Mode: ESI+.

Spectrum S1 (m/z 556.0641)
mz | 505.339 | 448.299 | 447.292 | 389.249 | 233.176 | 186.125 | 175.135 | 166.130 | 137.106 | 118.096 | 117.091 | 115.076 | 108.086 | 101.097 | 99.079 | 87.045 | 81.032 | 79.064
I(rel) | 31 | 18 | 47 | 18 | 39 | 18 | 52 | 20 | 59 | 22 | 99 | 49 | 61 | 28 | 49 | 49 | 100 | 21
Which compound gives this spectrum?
Best ion formula, uncertain: C22H18Cl2F6N3O3+. This scan alone may not settle the call. Eluted at 533 s.

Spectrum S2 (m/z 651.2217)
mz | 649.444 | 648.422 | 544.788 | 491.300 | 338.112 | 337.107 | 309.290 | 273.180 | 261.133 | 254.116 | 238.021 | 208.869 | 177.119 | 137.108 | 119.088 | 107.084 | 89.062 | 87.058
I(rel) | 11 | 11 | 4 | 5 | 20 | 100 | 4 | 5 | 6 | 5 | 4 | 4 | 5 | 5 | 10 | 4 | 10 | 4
label | - | - | - | - | - | - | - | - | C10H22NaO6+ | - | - | - | - | - | - | - | - | -
Which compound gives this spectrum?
Best ion formula, uncertain: C36H36NaO10+. Eluted at 530 s.

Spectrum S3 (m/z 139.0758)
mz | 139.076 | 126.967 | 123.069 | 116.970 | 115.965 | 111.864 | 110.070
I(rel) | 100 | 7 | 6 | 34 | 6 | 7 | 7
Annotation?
Ion C8H11O2+, likely [M+H]+ of C8H10O2; structure open. Eluted at 525 s.

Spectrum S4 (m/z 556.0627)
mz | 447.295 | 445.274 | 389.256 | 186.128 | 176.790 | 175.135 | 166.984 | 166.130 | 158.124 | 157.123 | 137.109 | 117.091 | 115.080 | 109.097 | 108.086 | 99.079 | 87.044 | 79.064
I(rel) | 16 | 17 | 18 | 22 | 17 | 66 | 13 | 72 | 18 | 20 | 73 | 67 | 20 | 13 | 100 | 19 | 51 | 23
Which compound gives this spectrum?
Best ion formula, uncertain: C22H18Cl2F6N3O3+. This scan alone may not settle the call. Eluted at 532 s.

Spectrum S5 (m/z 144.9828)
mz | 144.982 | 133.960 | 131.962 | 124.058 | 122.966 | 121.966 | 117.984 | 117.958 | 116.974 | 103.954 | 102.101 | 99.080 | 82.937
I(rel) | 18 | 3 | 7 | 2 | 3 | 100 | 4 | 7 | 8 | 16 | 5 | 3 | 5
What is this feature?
Reads as inorganic or metal-containing ion. Eluted at 532 s.

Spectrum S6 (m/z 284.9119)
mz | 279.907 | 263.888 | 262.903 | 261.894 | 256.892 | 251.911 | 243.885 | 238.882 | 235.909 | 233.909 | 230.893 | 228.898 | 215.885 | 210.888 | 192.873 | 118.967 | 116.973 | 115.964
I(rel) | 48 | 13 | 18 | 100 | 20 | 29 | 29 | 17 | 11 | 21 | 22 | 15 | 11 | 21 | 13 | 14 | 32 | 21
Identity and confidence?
Reads as inorganic or metal-containing ion. Eluted at 524 s.

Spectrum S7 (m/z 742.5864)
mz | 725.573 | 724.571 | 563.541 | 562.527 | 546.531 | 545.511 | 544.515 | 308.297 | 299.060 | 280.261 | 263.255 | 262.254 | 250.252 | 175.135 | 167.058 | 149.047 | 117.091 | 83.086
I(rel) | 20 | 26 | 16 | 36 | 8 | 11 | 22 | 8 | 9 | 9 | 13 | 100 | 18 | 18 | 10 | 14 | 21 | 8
label | - | C42H78NO8+ | C37H71O3+ | - | - | C40H65+ | - | C20H38NO+ | - | - | - | C18H32N+ | - | C12H17N+• | - | C8H7NO2+• | C6H13O2+ | C6H11+
Best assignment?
Ion C42H80NO9+, likely [M+H]+ of C42H79NO9; structure open. Likely class: Sphingolipids. Eluted at 530 s.

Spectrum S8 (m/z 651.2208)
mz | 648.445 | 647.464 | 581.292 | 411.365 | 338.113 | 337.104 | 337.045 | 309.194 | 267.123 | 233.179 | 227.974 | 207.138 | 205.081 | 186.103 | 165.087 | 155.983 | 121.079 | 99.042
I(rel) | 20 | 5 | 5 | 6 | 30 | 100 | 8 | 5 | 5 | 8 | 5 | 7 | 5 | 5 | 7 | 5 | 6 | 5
label | - | - | - | - | C18H19NaO5+• | C18H18NaO5+ | - | - | C14H19O5+ | - | - | C13H19O2+ | - | - | - | - | - | C3H8NaO2+
Identity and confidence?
Best ion formula, uncertain: C36H36NaO10+. This scan alone may not settle the call. Eluted at 528 s.

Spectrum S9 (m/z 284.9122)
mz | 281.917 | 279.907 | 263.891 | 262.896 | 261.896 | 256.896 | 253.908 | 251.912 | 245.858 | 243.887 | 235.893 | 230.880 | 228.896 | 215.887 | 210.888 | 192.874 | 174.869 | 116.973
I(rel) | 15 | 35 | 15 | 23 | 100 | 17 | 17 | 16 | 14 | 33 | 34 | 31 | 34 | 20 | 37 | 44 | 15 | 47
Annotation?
Reads as inorganic or metal-containing ion. Eluted at 523 s.

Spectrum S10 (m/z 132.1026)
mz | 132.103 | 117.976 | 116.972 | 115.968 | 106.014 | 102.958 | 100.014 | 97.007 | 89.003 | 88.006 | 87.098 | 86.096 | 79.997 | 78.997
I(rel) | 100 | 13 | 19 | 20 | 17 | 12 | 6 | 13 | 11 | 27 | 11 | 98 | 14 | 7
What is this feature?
Ion formula C6H14NO2+; adduct and structure open. This scan alone may not settle the call. Eluted at 523 s.

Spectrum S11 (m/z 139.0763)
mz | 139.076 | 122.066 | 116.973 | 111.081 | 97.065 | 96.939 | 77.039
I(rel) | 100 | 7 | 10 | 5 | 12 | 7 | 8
label | C8H11O2+ (precursor) | - | - | C7H11O+ | C6H9O+ | - | C6H5+
What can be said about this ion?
Ion C8H11O2+, likely [M+H]+ of C8H10O2; structure open. This scan alone may not settle the call. Eluted at 520 s.
Chance of each structure for C8H10O2 [M+H]+: 0.31 3-Acetyl-2,5-dimethylfuran, CC(=O)c1cc(C)oc1C; 0.69 not listed

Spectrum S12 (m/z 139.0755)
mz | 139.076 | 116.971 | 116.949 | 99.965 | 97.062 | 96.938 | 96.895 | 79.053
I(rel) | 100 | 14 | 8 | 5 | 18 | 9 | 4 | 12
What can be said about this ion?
Ion C8H11O2+, likely [M+H]+ of C8H10O2; structure open. Eluted at 524 s.

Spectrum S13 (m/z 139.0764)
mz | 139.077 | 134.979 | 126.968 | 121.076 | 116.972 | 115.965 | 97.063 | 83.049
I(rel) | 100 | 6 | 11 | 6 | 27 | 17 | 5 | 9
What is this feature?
Best ion formula, uncertain: C8H11O2+. This scan alone may not settle the call. Eluted at 523 s.

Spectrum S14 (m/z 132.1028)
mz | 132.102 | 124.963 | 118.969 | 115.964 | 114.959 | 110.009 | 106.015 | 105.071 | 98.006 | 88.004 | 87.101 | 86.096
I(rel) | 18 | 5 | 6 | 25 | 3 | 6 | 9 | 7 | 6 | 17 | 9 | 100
label | C6H14NO2+ (precursor) | - | - | - | - | - | - | - | - | - | - | C5H12N+
Best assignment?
[M+H]+ of C6H13NO2; a weak lead is Leucine, CC(C)CC(N)C(=O)O or something close to it. Likely class: Carboxylic acids and derivatives. Eluted at 521 s.
Chance of each structure for C6H13NO2 [M+H]+: 0.51 Leucine, CC(C)CC(N)C(=O)O; 0.07 Isoleucine, CCC(C)C(N)C(=O)O; 0.42 not listed

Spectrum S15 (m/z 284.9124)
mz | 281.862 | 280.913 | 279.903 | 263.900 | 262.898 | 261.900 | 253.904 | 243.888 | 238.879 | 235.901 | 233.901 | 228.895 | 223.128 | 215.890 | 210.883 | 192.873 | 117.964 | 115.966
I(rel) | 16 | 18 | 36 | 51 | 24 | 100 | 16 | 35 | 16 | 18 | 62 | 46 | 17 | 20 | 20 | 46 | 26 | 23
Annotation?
Reads as inorganic or metal-containing ion. Eluted at 522 s.

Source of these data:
Sample origin: Homo sapiens
Mass spectrometer: maXis
Preparation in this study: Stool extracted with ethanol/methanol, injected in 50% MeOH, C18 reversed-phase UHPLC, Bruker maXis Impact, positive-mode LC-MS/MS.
This injection: extract: ethanol extraction; material: stool; clinical group: rotavirus vaccine non-responder; recent antibiotic use: Never
Title: CMI - UVA Fecal Metabolomics 10.11.2018
MassIVE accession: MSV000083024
